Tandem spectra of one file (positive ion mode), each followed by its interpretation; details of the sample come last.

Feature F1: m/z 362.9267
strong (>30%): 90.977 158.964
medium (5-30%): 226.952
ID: Likely salt cluster ion: C5H5O10Na6+. Confidence 0.94. Observed at 11.4 min.

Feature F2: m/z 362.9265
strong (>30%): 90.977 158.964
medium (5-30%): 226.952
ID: Likely inorganic or metal-containing ion. Confidence 0.80. Observed at 11.5 min.

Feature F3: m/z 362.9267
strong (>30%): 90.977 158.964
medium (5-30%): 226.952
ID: Likely inorganic or metal-containing ion. Confidence 0.80. Observed at 11.7 min.

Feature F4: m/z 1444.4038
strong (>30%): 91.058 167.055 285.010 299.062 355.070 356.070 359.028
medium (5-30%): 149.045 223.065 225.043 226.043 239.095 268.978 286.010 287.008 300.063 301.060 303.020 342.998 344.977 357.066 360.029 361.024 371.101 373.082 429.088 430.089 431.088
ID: Likely siloxane background ion. Confidence 0.95. Observed at 11.5 min.

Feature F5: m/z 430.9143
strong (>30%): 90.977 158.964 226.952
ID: Likely salt cluster ion: C6H6O12Na7+. Confidence 0.84. Observed at 11.6 min.

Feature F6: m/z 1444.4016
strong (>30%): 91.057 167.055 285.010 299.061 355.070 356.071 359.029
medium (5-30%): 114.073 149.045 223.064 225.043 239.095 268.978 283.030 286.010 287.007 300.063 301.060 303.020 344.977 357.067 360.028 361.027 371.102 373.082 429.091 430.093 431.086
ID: Likely siloxane background ion. Confidence 0.95. Observed at 11.6 min.

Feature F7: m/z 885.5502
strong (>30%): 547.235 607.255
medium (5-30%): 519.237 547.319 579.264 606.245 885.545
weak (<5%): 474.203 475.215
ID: Fragment formulas: 607.255 C35H35N4O6+, 547.235 C33H31N4O4+, 474.203 C27H28N3O5+. Likely formula C55H72N4O6 ([M+H]+, ion C55H73N4O6+). Confidence 0.83. Observed at 11.4 min.
Chance of each structure for C55H72N4O6 [M+H]+: Pheophytin-b, C=Cc1c(C)c2cc3nc(c4c5[nH]c(cc6nc(cc1[nH]2)C(C=O)=C6CC)c(C)c5C(=O)C4C(=O)OC)C(CCC(=O)OCC=C(C)CCCC(C)CCCC(C)CCCC(C)C)C3C, p=57%; other, p=43%

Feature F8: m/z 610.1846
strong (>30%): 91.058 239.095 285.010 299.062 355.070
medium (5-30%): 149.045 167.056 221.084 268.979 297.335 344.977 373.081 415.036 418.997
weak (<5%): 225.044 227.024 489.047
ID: Likely siloxane background ion. Confidence 0.95. Observed at 11.6 min.

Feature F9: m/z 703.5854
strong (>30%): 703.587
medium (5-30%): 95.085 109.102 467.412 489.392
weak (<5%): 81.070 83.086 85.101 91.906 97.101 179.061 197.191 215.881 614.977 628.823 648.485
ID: Assigned ions: 489.392 C29H54NaO4+, 467.412 C29H55O4+. Likely formula C42H80O6 ([M+Na]+, ion C42H80NaO6+). Confidence 0.93. Observed at 11.7 min.

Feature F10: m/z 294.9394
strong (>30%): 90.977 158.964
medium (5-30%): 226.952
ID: Likely inorganic or metal-containing ion. Confidence 0.80. Observed at 11.6 min.

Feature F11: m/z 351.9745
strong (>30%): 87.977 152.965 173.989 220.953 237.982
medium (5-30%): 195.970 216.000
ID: Likely inorganic or metal-containing ion. Confidence 0.80. Observed at 11.7 min.

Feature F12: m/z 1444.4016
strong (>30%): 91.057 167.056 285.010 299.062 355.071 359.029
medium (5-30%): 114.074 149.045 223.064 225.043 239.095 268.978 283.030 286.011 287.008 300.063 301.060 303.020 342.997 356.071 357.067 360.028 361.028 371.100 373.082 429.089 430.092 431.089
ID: Likely siloxane background ion. Confidence 0.95. Observed at 11.5 min.

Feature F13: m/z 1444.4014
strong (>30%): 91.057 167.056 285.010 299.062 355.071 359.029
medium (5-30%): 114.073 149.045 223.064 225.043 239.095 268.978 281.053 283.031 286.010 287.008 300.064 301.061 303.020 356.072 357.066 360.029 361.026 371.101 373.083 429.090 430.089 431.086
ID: Likely siloxane background ion. Confidence 0.95. Observed at 11.5 min.

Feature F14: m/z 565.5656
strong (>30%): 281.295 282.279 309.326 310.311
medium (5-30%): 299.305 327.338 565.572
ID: Likely N-[2-(hexadecanoylamino)ethyl]octadecanamide, CCCCCCCCCCCCCCCCCC(=O)NCCNC(=O)CCCCCCCCCCCCCCC or a close isomer (C36H72N2O2, [M+H]+). Confidence 0.73. Observed at 11.5 min.
Chance of each structure for C36H72N2O2 [M+H]+: N-[2-(hexadecanoylamino)ethyl]octadecanamide, CCCCCCCCCCCCCCCCCC(=O)NCCNC(=O)CCCCCCCCCCCCCCC, p=73%; other, p=27%

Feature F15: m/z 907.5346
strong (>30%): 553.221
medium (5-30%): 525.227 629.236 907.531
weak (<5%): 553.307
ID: Fragment formulas: 629.236 C35H34N4NaO6+, 553.221 C33H30N4NaO3+. Ion formula probably C55H72N4NaO6+. Confidence 0.63. Observed at 11.4 min.
Chance of each structure for C55H72N4O6 [M+Na]+: Pheophytin-b, C=Cc1c(C)c2cc3nc(c4c5[nH]c(cc6nc(cc1[nH]2)C(C=O)=C6CC)c(C)c5C(=O)C4C(=O)OC)C(CCC(=O)OCC=C(C)CCCC(C)CCCC(C)CCCC(C)C)C3C, p=30%; other, p=70%

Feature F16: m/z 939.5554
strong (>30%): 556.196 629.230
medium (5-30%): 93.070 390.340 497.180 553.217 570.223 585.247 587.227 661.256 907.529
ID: Neutral losses: CH4O to 907.529. Fragments with one fitting formula: 93.070 C7H9+. No confident formula. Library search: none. Observed at 11.6 min.

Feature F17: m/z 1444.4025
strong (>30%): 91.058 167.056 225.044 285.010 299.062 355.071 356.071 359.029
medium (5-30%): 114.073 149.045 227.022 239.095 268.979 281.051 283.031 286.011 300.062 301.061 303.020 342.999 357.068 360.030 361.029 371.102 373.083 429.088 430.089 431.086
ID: Likely siloxane background ion. Confidence 0.95. Observed at 11.7 min.

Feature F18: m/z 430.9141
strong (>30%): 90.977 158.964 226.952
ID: Likely salt cluster ion: C6H6O12Na7+. Confidence 0.84. Observed at 11.7 min.

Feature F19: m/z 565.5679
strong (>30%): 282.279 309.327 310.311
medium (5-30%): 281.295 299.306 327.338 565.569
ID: Fragment formulas: 310.311 C20H40NO+, 309.327 C20H41N2+, 282.279 C18H36NO+. Likely N-[2-(hexadecanoylamino)ethyl]octadecanamide, CCCCCCCCCCCCCCCCCC(=O)NCCNC(=O)CCCCCCCCCCCCCCC or a close isomer (C36H72N2O2, [M+H]+). Class: Fatty Acyls. Confidence 0.73. Observed at 11.5 min.
Chance of each structure for C36H72N2O2 [M+H]+: N-[2-(hexadecanoylamino)ethyl]octadecanamide, CCCCCCCCCCCCCCCCCC(=O)NCCNC(=O)CCCCCCCCCCCCCCC, p=73%; other, p=27%

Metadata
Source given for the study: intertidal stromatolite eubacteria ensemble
MS platform: Q Exactive
Preparation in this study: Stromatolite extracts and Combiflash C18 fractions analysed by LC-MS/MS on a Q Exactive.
Study design: Stromatolite samples from an intertidal pool were profiled by LC-MS/MS for natural products. Four subsamples (flags) were extracted, and one bulk extract was separated into C18 flash chromatography fractions.
Material: stromatolite
Flag: 1
Setting: intertidal pool
Data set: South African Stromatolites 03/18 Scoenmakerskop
